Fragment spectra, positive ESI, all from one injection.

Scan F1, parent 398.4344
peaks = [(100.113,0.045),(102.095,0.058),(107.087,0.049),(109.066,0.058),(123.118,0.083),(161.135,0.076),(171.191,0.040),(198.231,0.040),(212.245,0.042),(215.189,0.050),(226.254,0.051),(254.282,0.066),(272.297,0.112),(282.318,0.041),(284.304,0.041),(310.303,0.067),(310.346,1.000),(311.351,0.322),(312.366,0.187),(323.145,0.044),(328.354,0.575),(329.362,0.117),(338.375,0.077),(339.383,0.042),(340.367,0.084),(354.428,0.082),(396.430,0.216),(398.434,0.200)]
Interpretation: Tentative composition C26H56NO+. RT = 9.5 min

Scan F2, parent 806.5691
peaks = [(95.089,0.027),(109.101,0.029),(146.983,1.000,"C2H5NaO4P+"),(147.989,0.027),(163.149,0.021),(164.994,0.037),(184.073,0.039),(208.002,0.022),(263.238,0.020),(265.250,0.064,"C16H34NaO+"),(465.238,0.024),(467.252,0.093),(526.324,0.026),(601.520,0.171),(602.525,0.091),(603.538,0.142),(604.539,0.072),(623.500,0.417),(624.506,0.130),(625.517,0.301),(626.523,0.112),(627.515,0.021),(747.497,0.262,"C41H73NaO8P+"),(748.499,0.126),(749.512,0.199,"C41H75NaO8P+"),(750.505,0.082,"C40H74NNaO8P+"),(806.569,0.241,"precursor")]
Interpretation: Tentative composition C44H82NNaO8P+. Likely class: Glycerophospholipids. (p = 0.74). RT = 9.5 min

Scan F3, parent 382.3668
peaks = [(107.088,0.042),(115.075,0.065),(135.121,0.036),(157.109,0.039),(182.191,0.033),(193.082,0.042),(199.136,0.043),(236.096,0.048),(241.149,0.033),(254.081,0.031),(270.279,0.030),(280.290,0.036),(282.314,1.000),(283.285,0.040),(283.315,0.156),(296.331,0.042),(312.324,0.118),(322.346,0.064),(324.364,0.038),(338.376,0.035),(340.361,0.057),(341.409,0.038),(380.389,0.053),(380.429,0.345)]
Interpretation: Tentative composition C24H48NO2+. RT = 9.5 min

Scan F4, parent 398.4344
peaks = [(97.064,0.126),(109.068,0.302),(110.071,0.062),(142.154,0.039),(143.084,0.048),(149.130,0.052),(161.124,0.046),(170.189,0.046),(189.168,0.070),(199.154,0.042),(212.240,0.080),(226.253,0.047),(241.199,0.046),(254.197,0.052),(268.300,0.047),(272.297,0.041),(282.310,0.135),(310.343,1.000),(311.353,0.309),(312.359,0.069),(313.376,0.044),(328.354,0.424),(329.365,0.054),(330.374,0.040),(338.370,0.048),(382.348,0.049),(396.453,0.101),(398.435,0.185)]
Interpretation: Tentative composition C26H56NO+. This scan alone may not settle the call. Some main peaks are unassigned, so the spectrum may be mixed. RT = 9.5 min

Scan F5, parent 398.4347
peaks = [(107.088,0.024),(114.085,0.024),(144.138,0.024),(184.202,0.039),(187.150,0.029),(203.179,0.031),(212.235,0.053),(244.232,0.025),(244.261,0.057),(272.296,0.052,"C17H38NO+"),(282.314,0.127),(283.316,0.033),(284.336,0.028),(296.330,0.056,"C20H42N+"),(300.325,0.086,"C19H42NO+"),(310.347,1.000,"C21H44N+"),(311.352,0.413),(312.356,0.078),(328.357,0.326,"C21H46NO+"),(329.354,0.039),(337.368,0.029),(338.379,0.058,"C23H48N+"),(340.393,0.060,"C23H50N+"),(354.278,0.028),(354.374,0.099,"C23H48NO+"),(355.367,0.035),(396.420,0.223),(398.430,0.098)]
Interpretation: Composition C26H56NO+; not identified further. This scan alone may not settle the call. (p = 0.92). RT = 9.6 min

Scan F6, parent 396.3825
peaks = [(144.144,0.021),(244.265,0.028),(308.329,0.030),(310.347,1.000,"C21H44N+"),(311.353,0.130),(312.356,0.024),(328.353,0.055),(336.359,0.042),(340.362,0.028),(352.357,0.041,"C23H46NO+"),(354.373,0.174,"C23H48NO+"),(355.379,0.039),(378.381,0.024),(394.405,0.037)]
Interpretation: Tentative composition C25H50NO2+. This scan alone may not settle the call. (p = 0.88). RT = 9.6 min

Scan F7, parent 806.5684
peaks = [(146.982,1.000,"C2H5NaO4P+"),(147.989,0.035),(164.993,0.045,"C2H7NaO5P+"),(184.069,0.061),(217.110,0.040),(263.236,0.039),(265.256,0.047),(317.209,0.065,"C18H30NaO3+"),(467.254,0.042,"C23H41NaO6P+"),(513.353,0.031),(527.351,0.044),(601.513,0.177),(602.526,0.088),(603.528,0.111),(604.550,0.047),(623.501,0.340),(624.500,0.094),(625.514,0.354),(626.515,0.084),(627.534,0.043),(635.470,0.032),(732.492,0.043,"C40H72NNaO7P+"),(747.494,0.249,"C41H73NaO8P+"),(748.496,0.071),(749.506,0.170),(750.509,0.089,"C40H74NNaO8P+"),(804.579,0.028),(806.568,0.219,"precursor")]
Interpretation: Tentative composition C44H82NNaO8P+. Likely class: Glycerophospholipids. (p = 0.74). RT = 9.7 min

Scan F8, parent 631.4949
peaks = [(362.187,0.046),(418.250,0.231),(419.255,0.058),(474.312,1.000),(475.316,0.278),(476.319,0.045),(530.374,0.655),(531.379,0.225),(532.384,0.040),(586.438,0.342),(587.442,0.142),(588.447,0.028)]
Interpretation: Tentative composition C37H68NaO6+. This scan alone may not settle the call. Some main peaks are unassigned, so the spectrum may be mixed. RT = 9.7 min

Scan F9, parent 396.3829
peaks = [(244.269,0.023),(296.329,0.029),(310.346,1.000,"C21H44N+"),(311.350,0.143),(312.355,0.028),(328.353,0.024),(336.363,0.037),(340.355,0.050),(352.361,0.020),(354.372,0.192),(394.401,0.070)]
Interpretation: Tentative composition C25H50NO2+. This scan alone may not settle the call. (p = 0.87). RT = 9.7 min

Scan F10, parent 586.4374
peaks = [(306.127,0.032),(362.187,0.131,"C20H29NO3P+"),(363.190,0.034),(418.249,0.404,"C24H37NO3P+"),(419.254,0.090),(474.312,1.000,"C28H45NO3P+"),(475.315,0.285),(476.316,0.042),(530.375,0.298,"C32H53NO3P+"),(531.380,0.100),(532.383,0.023),(584.489,0.023),(586.439,0.069,"precursor")]
Interpretation: Likely formula C36H60NO3P ([M+H]+, ion C36H61NO3P+). (p = 0.83). RT = 9.7 min.
Candidates for C36H60NO3P [M+H]+, with the chance of each: CCCCN(CCCC)P(=O)(Oc1ccc(C(C)(C)C)cc1C(C)(C)C)Oc1ccc(C(C)(C)C)cc1C(C)(C)C (in silico): 0.11; CC(C)(C)c1cc(C(C)(C)C)c(OP(N)(=O)Oc2c(C(C)(C)C)cc(C(C)(C)C)cc2C(C)(C)C)c(C(C)(C)C)c1 (in silico): 0.03; not listed: 0.86

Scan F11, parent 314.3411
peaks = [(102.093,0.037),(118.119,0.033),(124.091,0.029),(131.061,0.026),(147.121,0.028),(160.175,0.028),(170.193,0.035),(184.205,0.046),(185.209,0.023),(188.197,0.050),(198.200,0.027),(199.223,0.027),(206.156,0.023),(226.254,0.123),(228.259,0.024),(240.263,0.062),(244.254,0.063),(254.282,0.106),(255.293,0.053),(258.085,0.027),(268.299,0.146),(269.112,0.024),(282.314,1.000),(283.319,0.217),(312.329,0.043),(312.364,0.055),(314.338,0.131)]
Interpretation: Tentative composition C20H44NO+. This scan alone may not settle the call. RT = 9.7 min

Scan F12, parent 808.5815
peaks = [(146.983,1.000,"C2H5NaO4P+"),(147.984,0.040),(164.992,0.059,"C2H7NaO5P+"),(184.074,0.055),(247.244,0.022),(265.253,0.051),(465.229,0.023),(467.250,0.033),(601.518,0.139),(602.525,0.068),(603.533,0.155),(604.534,0.048),(605.541,0.023),(623.501,0.287),(624.506,0.152),(625.514,0.382),(626.520,0.115),(627.531,0.035),(747.497,0.195),(748.496,0.096),(749.507,0.231,"C41H75NaO8P+"),(750.508,0.083),(751.510,0.036),(806.567,0.219),(808.582,0.237,"precursor")]
Interpretation: Tentative composition C44H84NNaO8P+. Likely class: Glycerophospholipids. (p = 0.52). RT = 9.7 min

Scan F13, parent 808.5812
peaks = [(109.104,0.026),(135.120,0.034),(146.983,1.000,"C2H5NaO4P+"),(148.987,0.023),(164.993,0.075,"C2H7NaO5P+"),(184.074,0.065),(208.001,0.035),(265.254,0.071,"C18H33O+"),(467.252,0.056,"C23H41NaO6P+"),(601.520,0.129),(602.524,0.055),(603.536,0.155),(604.539,0.070),(623.500,0.329),(624.500,0.147),(625.513,0.264),(626.518,0.128),(747.496,0.175),(748.497,0.071),(749.507,0.241,"C41H75NaO8P+"),(750.518,0.115,"C41H76NaO8P+•"),(751.511,0.047),(806.567,0.201),(808.585,0.225,"precursor")]
Interpretation: Tentative composition C44H84NNaO8P+. Likely class: Glycerophospholipids. (p = 0.52). RT = 9.8 min

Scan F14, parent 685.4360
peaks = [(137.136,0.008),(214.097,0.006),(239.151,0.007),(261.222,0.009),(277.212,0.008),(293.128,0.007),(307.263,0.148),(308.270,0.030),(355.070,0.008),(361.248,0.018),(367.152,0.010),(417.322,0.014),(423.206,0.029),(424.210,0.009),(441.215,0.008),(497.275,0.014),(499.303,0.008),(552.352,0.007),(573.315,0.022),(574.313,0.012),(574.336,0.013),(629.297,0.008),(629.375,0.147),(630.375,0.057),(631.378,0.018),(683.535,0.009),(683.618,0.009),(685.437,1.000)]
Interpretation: Composition C42H63NaO4P+; not identified further. This ion alone may not settle the call. RT = 9.8 min

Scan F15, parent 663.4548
peaks = [(135.120,0.032),(136.060,0.048),(147.115,0.030),(189.095,0.036),(191.172,0.034),(312.298,0.033),(327.075,0.110),(335.213,0.034),(340.387,0.043),(352.391,0.048),(383.145,0.451,"C22H24O4P+"),(384.086,0.030),(384.140,0.141),(385.142,0.043),(439.203,1.000,"C26H32O4P+"),(440.157,0.048),(440.204,0.357),(441.182,0.033),(441.220,0.074,"C26H34O4P+"),(445.284,0.033),(495.201,0.033),(495.266,0.976,"C30H40O4P+"),(496.270,0.325),(497.266,0.061),(551.330,0.567,"C34H48O4P+"),(552.333,0.157),(607.398,0.217),(608.395,0.085)]
Interpretation: [M+H]+ of C42H63O4P, probably Tris(2,4-di-tert-butylphenyl)phosphate, CC(C)(C)c1ccc(OP(=O)(Oc2ccc(C(C)(C)C)cc2C(C)(C)C)Oc2ccc(C(C)(C)C)cc2C(C)(C)C)c(C(C)(C)C)c1. Likely class: Organic phosphoric acids and derivatives. (p = 0.82). RT = 9.9 min.
Candidates for C42H63O4P [M+H]+, with the chance of each: Tris(2,4-di-tert-butylphenyl)phosphate, CC(C)(C)c1ccc(OP(=O)(Oc2ccc(C(C)(C)C)cc2C(C)(C)C)Oc2ccc(C(C)(C)C)cc2C(C)(C)C)c(C(C)(C)C)c1: 0.82; not listed: 0.18

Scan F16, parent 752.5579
peaks = [(120.968,0.262),(127.151,0.043),(135.117,0.045,"C10H15+"),(164.009,1.000,"C2H8NNaO4P+"),(184.216,0.046),(197.229,0.041),(203.178,0.040),(361.275,0.074),(429.269,0.048),(446.276,0.040),(447.278,0.053),(514.412,0.051),(568.514,0.039),(587.542,0.056),(588.550,0.047),(589.552,0.390),(590.556,0.314),(591.562,0.043),(611.534,0.188),(612.540,0.107,"C40H70NO3+"),(613.542,0.084),(629.549,0.063,"C39H74NaO4+"),(707.499,0.096,"C39H73NaO7P+"),(709.512,0.738,"C39H75NaO7P+"),(710.515,0.343),(711.487,0.051),(750.548,0.083),(752.553,0.342)]
Interpretation: Tentatively the lipid PE O-36:2 (C41H80NO7P, [M+Na]+). (p = 0.60). RT = 10.0 min

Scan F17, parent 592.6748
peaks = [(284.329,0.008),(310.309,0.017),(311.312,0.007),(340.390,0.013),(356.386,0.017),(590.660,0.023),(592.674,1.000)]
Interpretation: Composition C41H86N+; not identified further. This scan alone may not settle the call. RT = 10.0 min

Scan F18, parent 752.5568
peaks = [(120.966,0.286),(146.000,0.187,"C4H5NO3P+"),(164.008,0.942,"C2H8NNaO4P+"),(171.116,0.073),(175.150,0.052),(182.019,0.088,"C2H10NNaO5P+"),(197.220,0.058),(264.235,0.058),(337.274,0.054),(361.268,0.096),(439.228,0.085),(447.277,0.074),(514.392,0.065),(569.507,0.059),(587.537,0.100),(589.552,0.746),(590.553,0.219),(611.535,0.216),(612.550,0.110),(629.570,0.054),(707.501,0.143,"C39H73NaO7P+"),(708.504,0.058),(709.513,1.000,"C39H75NaO7P+"),(710.516,0.426),(711.520,0.121),(750.543,0.110),(750.585,0.080),(752.561,0.549,"precursor")]
Interpretation: Tentatively the lipid PE O-36:2 (C41H80NO7P, [M+Na]+). (p = 0.60). RT = 10.0 min

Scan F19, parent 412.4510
peaks = [(123.127,0.057),(135.122,0.098),(149.135,0.076),(158.199,0.062),(181.121,0.060),(184.213,0.058),(237.169,0.062),(256.301,0.168,"C17H38N+"),(274.991,0.062),(275.276,0.057),(282.316,1.000,"C19H40N+"),(283.320,0.254),(284.334,0.488,"C19H42N+"),(285.333,0.122),(300.328,0.776,"C19H42NO+"),(301.328,0.133),(310.342,0.252),(311.356,0.163),(312.357,0.227),(313.343,0.058),(328.355,0.376),(329.355,0.081),(354.383,0.087),(396.371,0.078),(396.416,0.054),(410.416,0.073),(410.472,0.728),(412.445,0.131)]
Interpretation: Tentative composition C27H58NO+. This scan alone may not settle the call. (p = 0.76). RT = 10.0 min

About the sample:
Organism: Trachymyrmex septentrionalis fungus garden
Mass spectrometer: maXis
This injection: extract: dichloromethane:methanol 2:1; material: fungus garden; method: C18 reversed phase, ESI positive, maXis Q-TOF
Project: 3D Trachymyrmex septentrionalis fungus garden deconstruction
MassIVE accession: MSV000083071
